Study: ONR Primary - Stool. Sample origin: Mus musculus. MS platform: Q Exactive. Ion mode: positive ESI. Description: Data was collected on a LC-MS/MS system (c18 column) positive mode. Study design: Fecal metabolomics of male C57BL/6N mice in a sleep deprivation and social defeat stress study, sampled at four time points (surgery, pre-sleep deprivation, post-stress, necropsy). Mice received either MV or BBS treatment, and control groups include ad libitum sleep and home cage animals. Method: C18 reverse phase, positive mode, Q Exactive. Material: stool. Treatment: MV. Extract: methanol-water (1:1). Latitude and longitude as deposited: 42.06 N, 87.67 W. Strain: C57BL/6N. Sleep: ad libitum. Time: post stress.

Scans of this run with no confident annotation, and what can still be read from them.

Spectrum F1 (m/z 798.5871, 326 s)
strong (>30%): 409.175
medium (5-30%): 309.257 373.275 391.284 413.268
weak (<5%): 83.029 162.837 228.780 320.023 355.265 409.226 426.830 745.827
Likely 12-Ketolithocholic acid, CC(CCC(=O)O)C1CCC2C3CCC4CC(O)CCC4(C)C3CC(=O)C12C or a close isomer (C24H38O4, [2M+NH4]+). This ion alone may not settle the call.
Peak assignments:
  413.268 C26H37O4+
  409.175 C20H27NO8+•
  391.284 C24H39O4+
  373.275 C24H37O3+
  309.257 C23H33+

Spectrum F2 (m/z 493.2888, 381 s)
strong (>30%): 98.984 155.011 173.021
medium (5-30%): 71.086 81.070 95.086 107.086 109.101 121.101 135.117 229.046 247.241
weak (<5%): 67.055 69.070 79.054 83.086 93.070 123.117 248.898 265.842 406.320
Small ions: 135.117 C10H15+, 121.101 C9H13+, 109.101 C8H13+, 107.086 C8H11+, 95.086 C7H11+, 81.070 C6H9+, 71.086 C5H11+.

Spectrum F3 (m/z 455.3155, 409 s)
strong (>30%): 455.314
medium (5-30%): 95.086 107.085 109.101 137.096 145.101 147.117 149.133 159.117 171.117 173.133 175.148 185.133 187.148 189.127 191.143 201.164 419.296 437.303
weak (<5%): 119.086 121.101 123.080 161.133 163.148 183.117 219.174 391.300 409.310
Ion formula C29H43O4+; adduct and structure open.
Peak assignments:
  455.314 precursor
  419.296 C29H39O2+
  409.310 C28H41O2+
  391.300 C28H39O+
  219.174 C15H23O+
  201.164 C15H21+
  191.143 C13H19O+
  189.127 C13H17O+
  187.148 C14H19+
  185.133 C14H17+
  183.117 C14H15+
  175.148 C13H19+
  173.133 C13H17+
  171.117 C13H15+
  163.148 C12H19+
  161.133 C12H17+
  159.117 C12H15+
  149.133 C11H17+
  147.117 C11H15+
  145.101 C11H13+
  137.096 C9H13O+
  123.080 C8H11O+
  121.101 C9H13+
  119.086 C9H11+
  109.101 C8H13+
  107.085 C8H11+
  95.086 C7H11+

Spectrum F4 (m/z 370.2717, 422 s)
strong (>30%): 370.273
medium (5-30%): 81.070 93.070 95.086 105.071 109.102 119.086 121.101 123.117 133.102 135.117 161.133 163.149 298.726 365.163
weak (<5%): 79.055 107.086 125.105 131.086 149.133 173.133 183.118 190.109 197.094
A weak lead: NAE 20:4, C22H37NO2, [M+Na]+. This ion alone may not settle the call.
Peak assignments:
  370.273 precursor
  197.094 C12H14NaO+
  173.133 C13H17+
  161.133 C12H17+
  149.133 C11H17+
  135.117 C10H15+
  133.102 C10H13+
  131.086 C10H11+
  123.117 C9H15+
  121.101 C9H13+
  119.086 C9H11+
  109.102 C8H13+
  107.086 C8H11+
  105.071 C8H9+
  95.086 C7H11+
  93.070 C7H9+
  81.070 C6H9+
  79.055 C6H7+

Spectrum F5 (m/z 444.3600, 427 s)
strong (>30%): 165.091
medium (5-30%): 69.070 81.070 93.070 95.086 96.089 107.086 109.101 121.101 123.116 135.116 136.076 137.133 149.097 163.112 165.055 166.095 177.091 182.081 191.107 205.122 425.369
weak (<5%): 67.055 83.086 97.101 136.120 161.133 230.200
Tentative formulas, best first: C25H51NO3P+ (score 0.12, explains 88%). Small ions: 163.112 C11H15O+, 149.097 C10H13O+, 137.133 C10H17+, 136.076 C8H10NO+, 123.116 C9H15+, 121.101 C9H13+, 109.101 C8H13+, 107.086 C8H11+, 95.086 C7H11+, 93.070 C7H9+, 81.070 C6H9+, 69.070 C5H9+.

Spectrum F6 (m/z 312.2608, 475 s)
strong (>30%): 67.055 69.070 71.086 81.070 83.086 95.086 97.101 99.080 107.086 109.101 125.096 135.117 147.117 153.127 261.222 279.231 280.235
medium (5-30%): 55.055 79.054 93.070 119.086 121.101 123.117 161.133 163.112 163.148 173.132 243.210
Ion formula probably C19H35O3+. What was isolated is the M+1 isotope of that ion.

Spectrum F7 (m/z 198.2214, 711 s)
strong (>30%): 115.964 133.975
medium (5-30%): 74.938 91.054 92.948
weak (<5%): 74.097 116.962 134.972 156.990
Ion formula probably C13H28N+. Some main peaks are unassigned, so the spectrum may be mixed.
